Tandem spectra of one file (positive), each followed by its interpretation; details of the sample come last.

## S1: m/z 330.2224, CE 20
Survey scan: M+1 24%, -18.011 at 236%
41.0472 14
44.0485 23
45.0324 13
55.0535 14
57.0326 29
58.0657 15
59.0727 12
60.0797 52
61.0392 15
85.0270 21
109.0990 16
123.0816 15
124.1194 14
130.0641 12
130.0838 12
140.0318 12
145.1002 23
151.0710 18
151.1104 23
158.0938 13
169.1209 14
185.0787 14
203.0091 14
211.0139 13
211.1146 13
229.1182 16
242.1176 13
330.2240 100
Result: Tentatively the lipid CAR 10:1;O (C17H31NO5, [M+H]+). This scan alone may not settle the call. Confidence 0.61. tR 7.2 min.

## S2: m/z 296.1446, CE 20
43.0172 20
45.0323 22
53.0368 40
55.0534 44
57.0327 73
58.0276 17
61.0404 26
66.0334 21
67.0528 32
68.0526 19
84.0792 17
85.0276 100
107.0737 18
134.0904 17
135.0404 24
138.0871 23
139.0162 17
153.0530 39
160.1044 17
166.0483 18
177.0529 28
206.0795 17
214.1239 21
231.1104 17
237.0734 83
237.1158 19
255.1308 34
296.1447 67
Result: Losses from the precursor: C3H9N to 237.0734. Best ion formula, uncertain: C15H22NO5+. This scan alone may not settle the call. Confidence 0.77. tR 7.2 min.

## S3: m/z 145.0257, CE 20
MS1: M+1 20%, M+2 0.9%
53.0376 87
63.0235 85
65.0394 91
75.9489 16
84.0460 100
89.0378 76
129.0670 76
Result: Best ion formula, uncertain: C9H5O2+. This scan alone may not settle the call. tR 7.2 min.

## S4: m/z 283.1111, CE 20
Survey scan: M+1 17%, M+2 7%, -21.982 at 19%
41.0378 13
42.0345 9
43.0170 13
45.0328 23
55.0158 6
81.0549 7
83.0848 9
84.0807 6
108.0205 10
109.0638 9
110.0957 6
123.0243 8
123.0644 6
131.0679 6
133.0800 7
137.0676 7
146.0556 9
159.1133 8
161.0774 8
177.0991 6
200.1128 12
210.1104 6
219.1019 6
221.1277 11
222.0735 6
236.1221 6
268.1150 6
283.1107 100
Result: Fragments with one fitting formula: 83.0848 C6H11+, 45.0328 C2H5O+, 43.0170 C2H3O+, 42.0345 C2H4N+, 41.0378 C3H5+. tR 7.2 min.

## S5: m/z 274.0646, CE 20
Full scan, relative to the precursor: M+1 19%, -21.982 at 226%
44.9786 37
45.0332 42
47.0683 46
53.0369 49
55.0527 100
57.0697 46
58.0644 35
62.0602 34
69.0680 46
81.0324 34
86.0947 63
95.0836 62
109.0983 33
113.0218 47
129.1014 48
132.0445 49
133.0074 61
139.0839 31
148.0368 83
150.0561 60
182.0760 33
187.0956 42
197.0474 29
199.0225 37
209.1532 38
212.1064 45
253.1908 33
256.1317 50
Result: The ion is C12H13NNaO5+. This ion alone may not settle the call. tR 7.2 min.

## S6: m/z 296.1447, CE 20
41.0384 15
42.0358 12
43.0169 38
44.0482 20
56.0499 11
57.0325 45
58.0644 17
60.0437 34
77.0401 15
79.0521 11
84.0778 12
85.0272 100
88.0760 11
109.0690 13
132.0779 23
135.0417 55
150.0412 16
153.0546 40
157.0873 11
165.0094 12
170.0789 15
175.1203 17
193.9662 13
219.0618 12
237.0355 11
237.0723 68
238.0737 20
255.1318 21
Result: Losses from the precursor: C3H9N to 237.0723. Best ion formula, uncertain: C15H22NO5+. This scan alone may not settle the call. Confidence 0.79. tR 7.2 min.

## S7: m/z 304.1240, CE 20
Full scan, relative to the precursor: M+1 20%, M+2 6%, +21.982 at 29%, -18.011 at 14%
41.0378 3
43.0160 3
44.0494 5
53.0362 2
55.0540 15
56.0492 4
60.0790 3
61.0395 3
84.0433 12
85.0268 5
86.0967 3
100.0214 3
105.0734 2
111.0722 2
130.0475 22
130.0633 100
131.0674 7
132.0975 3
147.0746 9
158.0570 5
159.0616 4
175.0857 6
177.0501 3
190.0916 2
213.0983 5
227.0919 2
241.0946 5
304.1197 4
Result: Tentatively indol-3-ylacetylglutamine, NC(=O)CCC(NC(=O)Cc1c[nH]c2ccccc12)C(=O)O (C15H17N3O4, [M+H]+). Likely class: Carboxylic acids and derivatives. This scan alone may not settle the call. Confidence 0.68. tR 7.2 min.
Candidates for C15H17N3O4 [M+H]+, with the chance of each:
- indol-3-ylacetylglutamine, NC(=O)CCC(NC(=O)Cc1c[nH]c2ccccc12)C(=O)O 0.68
- something else 0.32

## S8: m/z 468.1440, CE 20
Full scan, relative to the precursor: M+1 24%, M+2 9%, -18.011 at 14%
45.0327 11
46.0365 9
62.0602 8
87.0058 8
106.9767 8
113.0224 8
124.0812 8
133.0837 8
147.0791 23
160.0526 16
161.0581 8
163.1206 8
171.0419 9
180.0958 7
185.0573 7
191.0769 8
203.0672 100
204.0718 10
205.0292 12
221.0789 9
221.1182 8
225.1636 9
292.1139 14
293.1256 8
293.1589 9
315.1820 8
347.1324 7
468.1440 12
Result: Losses from the precursor: C6H8O6 to 292.1139. Fragments with one fitting formula: 87.0058 C3H3O3+, 62.0602 C2H8NO+, 45.0327 C2H5O+. tR 7.2 min.

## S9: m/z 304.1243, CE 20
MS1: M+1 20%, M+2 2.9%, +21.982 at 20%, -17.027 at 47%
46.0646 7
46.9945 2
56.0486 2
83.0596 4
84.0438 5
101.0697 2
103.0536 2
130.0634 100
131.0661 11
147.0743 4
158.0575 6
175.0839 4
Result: [M+H]+ of C15H17N3O4, probably indol-3-ylacetylglutamine, NC(=O)CCC(NC(=O)Cc1c[nH]c2ccccc12)C(=O)O. Likely class: Carboxylic acids and derivatives. Confidence 0.72. tR 7.2 min.
Candidates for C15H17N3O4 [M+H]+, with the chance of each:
- indol-3-ylacetylglutamine, NC(=O)CCC(NC(=O)Cc1c[nH]c2ccccc12)C(=O)O 0.72
- something else 0.28

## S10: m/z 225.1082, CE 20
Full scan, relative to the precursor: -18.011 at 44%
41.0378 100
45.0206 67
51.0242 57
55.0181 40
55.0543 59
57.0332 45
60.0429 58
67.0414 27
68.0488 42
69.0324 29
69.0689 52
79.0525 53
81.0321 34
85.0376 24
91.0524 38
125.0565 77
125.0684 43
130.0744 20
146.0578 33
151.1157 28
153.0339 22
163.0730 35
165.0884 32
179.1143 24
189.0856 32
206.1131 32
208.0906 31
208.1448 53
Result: Losses from the precursor: 2 H2O to 189.0856, C2H4O2 to 165.0884, C6H10O4 to 79.0525. Best ion formula, uncertain: C12H17O4+. This scan alone may not settle the call. Confidence 0.72. tR 7.2 min.

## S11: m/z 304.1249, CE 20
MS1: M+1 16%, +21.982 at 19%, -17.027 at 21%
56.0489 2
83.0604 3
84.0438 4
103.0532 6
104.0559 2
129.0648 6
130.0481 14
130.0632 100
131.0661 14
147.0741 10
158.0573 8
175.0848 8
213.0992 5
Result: Assigned ions: 175.0848 C10H11N2O+, 147.0741 C5H11N2O3+, 130.0632 C9H8N+, 130.0481 C5H8NO3+, 129.0648 C5H9N2O2+, 103.0532 C8H7+. [M+H]+ of C15H17N3O4, probably indol-3-ylacetylglutamine, NC(=O)CCC(NC(=O)Cc1c[nH]c2ccccc12)C(=O)O. Likely class: Carboxylic acids and derivatives. Confidence 0.71. tR 7.2 min.
Candidates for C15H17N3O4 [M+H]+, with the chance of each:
- indol-3-ylacetylglutamine, NC(=O)CCC(NC(=O)Cc1c[nH]c2ccccc12)C(=O)O 0.71
- something else 0.29

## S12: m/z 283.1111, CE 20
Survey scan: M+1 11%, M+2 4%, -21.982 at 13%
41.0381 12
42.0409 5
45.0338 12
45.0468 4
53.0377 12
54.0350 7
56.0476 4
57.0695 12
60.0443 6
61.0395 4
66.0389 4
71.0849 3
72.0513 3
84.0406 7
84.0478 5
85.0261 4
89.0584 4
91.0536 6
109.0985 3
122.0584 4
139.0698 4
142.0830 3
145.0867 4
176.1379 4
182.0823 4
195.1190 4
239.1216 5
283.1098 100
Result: Losses from the precursor: CO2 to 239.1216. Fragments with one fitting formula: 60.0443 C2H6NO+, 57.0695 C4H9+, 54.0350 C3H4N+, 45.0338 C2H5O+, 41.0381 C3H5+. tR 7.2 min.

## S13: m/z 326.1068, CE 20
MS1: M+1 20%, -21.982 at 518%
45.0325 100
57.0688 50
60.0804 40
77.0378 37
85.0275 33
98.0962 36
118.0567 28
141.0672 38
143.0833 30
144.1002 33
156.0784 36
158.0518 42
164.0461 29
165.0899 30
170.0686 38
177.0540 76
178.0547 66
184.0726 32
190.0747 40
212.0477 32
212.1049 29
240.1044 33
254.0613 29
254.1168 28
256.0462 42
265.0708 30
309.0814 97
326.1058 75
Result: Losses from the precursor: NH3 to 309.0814. Fragments with one fitting formula: 98.0962 C6H12N+, 60.0804 C3H10N+, 57.0688 C4H9+, 45.0325 C2H5O+. Formula candidates: C15H17N3NaO4+ (score 0.09, explains 94%). tR 7.2 min.

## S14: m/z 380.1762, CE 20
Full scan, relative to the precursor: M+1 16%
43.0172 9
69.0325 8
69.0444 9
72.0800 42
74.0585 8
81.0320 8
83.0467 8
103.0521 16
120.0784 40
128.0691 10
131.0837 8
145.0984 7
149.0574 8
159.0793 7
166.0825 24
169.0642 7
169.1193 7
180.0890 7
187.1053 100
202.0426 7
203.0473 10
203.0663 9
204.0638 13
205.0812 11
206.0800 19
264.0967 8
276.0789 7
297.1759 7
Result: Fragments with one fitting formula: 74.0585 C3H8NO+, 72.0800 C4H10N+, 69.0444 C3H5N2+, 43.0172 C2H3O+. tR 7.2 min.

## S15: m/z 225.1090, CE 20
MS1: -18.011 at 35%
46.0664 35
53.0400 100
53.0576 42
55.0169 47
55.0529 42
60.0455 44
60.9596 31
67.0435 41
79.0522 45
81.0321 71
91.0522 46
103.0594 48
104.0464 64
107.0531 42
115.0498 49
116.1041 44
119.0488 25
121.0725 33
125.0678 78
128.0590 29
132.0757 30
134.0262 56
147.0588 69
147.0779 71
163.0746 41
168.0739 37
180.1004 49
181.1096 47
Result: Losses from the precursor: C6H10O4 to 79.0522. Best ion formula, uncertain: C12H17O4+. This scan alone may not settle the call. Much of the strong signal is not assigned to this ion. tR 7.2 min.

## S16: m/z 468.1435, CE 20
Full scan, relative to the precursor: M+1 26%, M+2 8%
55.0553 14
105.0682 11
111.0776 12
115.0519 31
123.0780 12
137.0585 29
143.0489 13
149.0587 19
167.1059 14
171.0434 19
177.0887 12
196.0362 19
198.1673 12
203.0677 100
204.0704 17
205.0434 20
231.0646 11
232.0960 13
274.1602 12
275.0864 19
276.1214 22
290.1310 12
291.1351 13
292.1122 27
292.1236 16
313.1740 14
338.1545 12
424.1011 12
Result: Losses from the precursor: C6H8O6 to 292.1122. Fragments with one fitting formula: 55.0553 C4H7+. tR 7.2 min.

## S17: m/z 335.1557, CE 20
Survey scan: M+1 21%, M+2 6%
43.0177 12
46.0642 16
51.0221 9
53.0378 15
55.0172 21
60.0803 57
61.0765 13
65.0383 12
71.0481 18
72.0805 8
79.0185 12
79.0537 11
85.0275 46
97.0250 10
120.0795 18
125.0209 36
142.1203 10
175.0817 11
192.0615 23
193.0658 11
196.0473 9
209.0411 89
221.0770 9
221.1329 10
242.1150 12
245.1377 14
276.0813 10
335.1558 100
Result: Losses from the precursor: C3H9N to 276.0813. Fragments with one fitting formula: 61.0765 C2H9N2+, 60.0803 C3H10N+, 55.0172 C3H3O+, 46.0642 C2H8N+, 43.0177 C2H3O+. Formula candidates: C15H24N2NaO5+ (score 0.08, explains 96%). tR 7.2 min.

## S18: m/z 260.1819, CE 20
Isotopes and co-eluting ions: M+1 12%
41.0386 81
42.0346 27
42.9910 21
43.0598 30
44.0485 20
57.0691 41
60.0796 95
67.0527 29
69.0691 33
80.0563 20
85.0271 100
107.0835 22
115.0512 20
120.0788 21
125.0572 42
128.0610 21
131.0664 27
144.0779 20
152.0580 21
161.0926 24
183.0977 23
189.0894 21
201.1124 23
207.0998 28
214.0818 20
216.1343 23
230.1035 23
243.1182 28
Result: The ion is C13H26NO4+. This scan alone may not settle the call. Confidence 0.96. tR 7.2 min.

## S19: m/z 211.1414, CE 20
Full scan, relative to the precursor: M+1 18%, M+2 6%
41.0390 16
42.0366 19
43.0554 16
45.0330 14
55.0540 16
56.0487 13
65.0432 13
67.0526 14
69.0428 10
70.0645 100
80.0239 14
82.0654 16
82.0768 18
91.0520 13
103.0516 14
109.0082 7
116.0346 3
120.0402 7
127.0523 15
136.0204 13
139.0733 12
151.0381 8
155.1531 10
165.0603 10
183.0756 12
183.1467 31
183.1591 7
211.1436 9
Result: Losses from the precursor: CO to 183.1467. [M+H]+ of C11H18N2O2; a weak lead is Cyclo(proline-leucine), CC(C)CC1NC(=O)C2CCCN2C1=O or something close to it. Likely class: Carboxylic acids and derivatives. This scan alone may not settle the call. Confidence 0.53. tR 7.2 min.
Candidates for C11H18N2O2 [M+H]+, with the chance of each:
- Cyclo(proline-leucine), CC(C)CC1NC(=O)C2CCCN2C1=O 0.53
- something else 0.47

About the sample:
Organism or sample type: Homo sapiens
Instrument: Bruker TIMS tof MS
Preparation in this study: Urine centrifuged, passed through 10 kDa FASP membrane (filtrate and residue collected) or left untreated, water-diluted; reversed-phase C18 LC, Bruker timsTOF/QTOF, positive mode, auto-MS/MS.
Material: urine
Extract: untreated raw urine
This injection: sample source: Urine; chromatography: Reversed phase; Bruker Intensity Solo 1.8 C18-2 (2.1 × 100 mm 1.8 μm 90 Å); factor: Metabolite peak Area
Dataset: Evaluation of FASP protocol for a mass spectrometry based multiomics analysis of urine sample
